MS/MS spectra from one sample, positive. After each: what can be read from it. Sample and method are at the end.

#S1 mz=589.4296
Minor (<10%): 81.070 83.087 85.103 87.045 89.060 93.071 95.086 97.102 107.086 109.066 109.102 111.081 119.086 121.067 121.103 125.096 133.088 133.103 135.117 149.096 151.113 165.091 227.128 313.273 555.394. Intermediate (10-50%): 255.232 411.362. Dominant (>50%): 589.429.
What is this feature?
Ion formula probably C30H62NaO9+. Another ion of the same compound would help confirm this. Eluted at 5.8 min.
Fragment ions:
  81.070: C6H9+
  89.060: C4H9O2+
  95.086: C7H11+
  97.102: C7H13+
  107.086: C8H11+
  109.102: C8H13+
  111.081: C7H11O+
  119.086: C9H11+
  135.117: C10H15+
  149.096: C10H13O+
  165.091: C10H13O2+
  227.128: C12H19O4+
  255.232: C16H31O2+
  313.273: C19H37O3+
  589.429: C30H62NaO9+ precursor

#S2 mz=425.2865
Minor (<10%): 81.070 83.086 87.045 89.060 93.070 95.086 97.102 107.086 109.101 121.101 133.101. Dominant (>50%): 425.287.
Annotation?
Ion C22H42NaO6+, likely [M+Na]+ of C22H42O6; structure open. Eluted at 5.7 min.
Ranked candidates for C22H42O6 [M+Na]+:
  Span 40, CCCCCCCCCCCCCCCC(=O)OCC(O)C1OCC(O)C1O: 0.30
  CC(=CCC(=O)OCC(O)COCC(O)CO)CCCC(C)CCCC(C)C: 0.08
  CCCCCCC=CCCCCCCCC(=O)OCC(O)COCC(O)CO (in silico): 0.04
  2-[(Z)-hexadec-9-enoxy]-6-(hydroxymethyl)oxane-3,4,5-triol, CCCCCCC=CCCCCCCCCOC1OC(CO)C(O)C(O)C1O: 0.04
  other: 0.54
Fragment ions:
  81.070: C6H9+
  83.086: C6H11+
  87.045: C4H7O2+
  93.070: C7H9+
  95.086: C7H11+
  97.102: C7H13+
  107.086: C8H11+
  109.101: C8H13+
  133.101: C10H13+
  425.287: C22H42NaO6+ precursor

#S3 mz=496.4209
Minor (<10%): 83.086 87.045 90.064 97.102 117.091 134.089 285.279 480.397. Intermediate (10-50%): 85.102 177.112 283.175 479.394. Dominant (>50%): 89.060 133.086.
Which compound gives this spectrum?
Tentatively 3,6,9,12,15,18-Hexaoxadotriacontan-1-ol, CCCCCCCCCCCCCCOCCOCCOCCOCCOCCOCCO or a related isomer (C26H54O7, [M+NH4]+). Likely class: Organooxygen compounds. Eluted at 5.8 min.
Ranked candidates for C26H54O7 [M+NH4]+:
  3,6,9,12,15,18-Hexaoxadotriacontan-1-ol, CCCCCCCCCCCCCCOCCOCCOCCOCCOCCOCCO: 0.59
  other: 0.41
Fragment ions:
  85.102: C6H13+
  87.045: C4H7O2+
  97.102: C7H13+
  283.175: C12H27O7+
  479.394: C26H55O7+ (loss of NH3)

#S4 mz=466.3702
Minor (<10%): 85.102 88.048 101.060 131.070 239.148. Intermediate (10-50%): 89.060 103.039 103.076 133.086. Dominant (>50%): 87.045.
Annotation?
Ion formula probably C24H52NO7+. Eluted at 5.7 min.
Ranked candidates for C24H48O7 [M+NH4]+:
  CCCCCCCCCCCCCCOCCOCCOCCOCCOCC(=O)O: 0.31
  other: 0.69
Fragment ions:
  85.102: C6H13+
  87.045: C4H7O2+
  103.039: C4H7O3+
  103.076: C5H11O2+
  239.148: C10H23O6+

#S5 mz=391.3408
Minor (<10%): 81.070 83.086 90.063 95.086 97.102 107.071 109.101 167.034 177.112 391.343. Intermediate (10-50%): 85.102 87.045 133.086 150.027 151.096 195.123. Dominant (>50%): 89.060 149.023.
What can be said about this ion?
Composition C22H47O5+; not identified further. Likely class: Organooxygen compounds. Eluted at 5.8 min.
Fragment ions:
  83.086: C6H11+
  85.102: C6H13+
  87.045: C4H7O2+
  95.086: C7H11+
  97.102: C7H13+
  107.071: C4H11O3+
  151.096: C6H15O4+
  195.123: C8H19O5+ (loss of C14H28)
  391.343: C22H47O5+ precursor

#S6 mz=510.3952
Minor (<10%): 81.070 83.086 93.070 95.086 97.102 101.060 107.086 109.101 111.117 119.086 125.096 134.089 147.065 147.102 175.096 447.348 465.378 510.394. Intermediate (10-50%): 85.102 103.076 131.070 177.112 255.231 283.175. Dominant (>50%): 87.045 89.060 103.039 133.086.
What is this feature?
Small ions: 147.102 C7H15O3+, 133.086 C6H13O3+, 131.070 C6H11O3+, 111.117 C8H15+, 109.101 C8H13+, 107.086 C8H11+, 103.076 C5H11O2+, 103.039 C4H7O3+, 97.102 C7H13+, 95.086 C7H11+, 93.070 C7H9+, 89.060 C4H9O2+, 87.045 C4H7O2+, 85.102 C6H13+, 83.086 C6H11+, 81.070 C6H9+. Eluted at 5.8 min.

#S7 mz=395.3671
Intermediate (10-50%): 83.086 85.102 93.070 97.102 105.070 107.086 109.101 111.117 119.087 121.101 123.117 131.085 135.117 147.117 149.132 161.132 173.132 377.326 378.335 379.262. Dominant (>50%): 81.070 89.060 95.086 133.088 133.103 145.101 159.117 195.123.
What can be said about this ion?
Small ions: 173.132 C13H17+, 161.132 C12H17+, 159.117 C12H15+, 149.132 C11H17+, 147.117 C11H15+, 145.101 C11H13+, 135.117 C10H15+, 131.085 C10H11+, 123.117 C9H15+, 111.117 C8H15+, 109.101 C8H13+, 107.086 C8H11+, 105.070 C8H9+, 97.102 C7H13+, 95.086 C7H11+, 93.070 C7H9+, 89.060 C4H9O2+, 85.102 C6H13+, 83.086 C6H11+, 81.070 C6H9+. Eluted at 5.8 min.

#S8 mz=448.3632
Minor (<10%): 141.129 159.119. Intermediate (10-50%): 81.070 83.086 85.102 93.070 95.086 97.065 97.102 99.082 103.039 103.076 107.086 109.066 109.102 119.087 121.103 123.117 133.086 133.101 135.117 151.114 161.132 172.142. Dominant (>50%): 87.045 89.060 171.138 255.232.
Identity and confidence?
Ion formula probably C24H50NO6+. Another ion of the same compound would help confirm this. Eluted at 5.8 min.
Fragment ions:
  81.070: C6H9+
  83.086: C6H11+
  85.102: C6H13+
  87.045: C4H7O2+
  93.070: C7H9+
  95.086: C7H11+
  97.065: C6H9O+
  97.102: C7H13+
  103.039: C4H7O3+
  103.076: C5H11O2+
  107.086: C8H11+
  109.102: C8H13+
  123.117: C9H15+
  133.101: C10H13+
  135.117: C10H15+
  161.132: C12H17+
  171.138: C10H19O2+
  255.232: C16H31O2+ (loss of C8H19NO4)

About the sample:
Source given for the study: drinking fountain
MS platform: Q Exactive
Preparation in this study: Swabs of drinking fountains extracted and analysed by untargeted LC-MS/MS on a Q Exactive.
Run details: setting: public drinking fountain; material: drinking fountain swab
Title: Wide MS Course Human Habitat Group 5
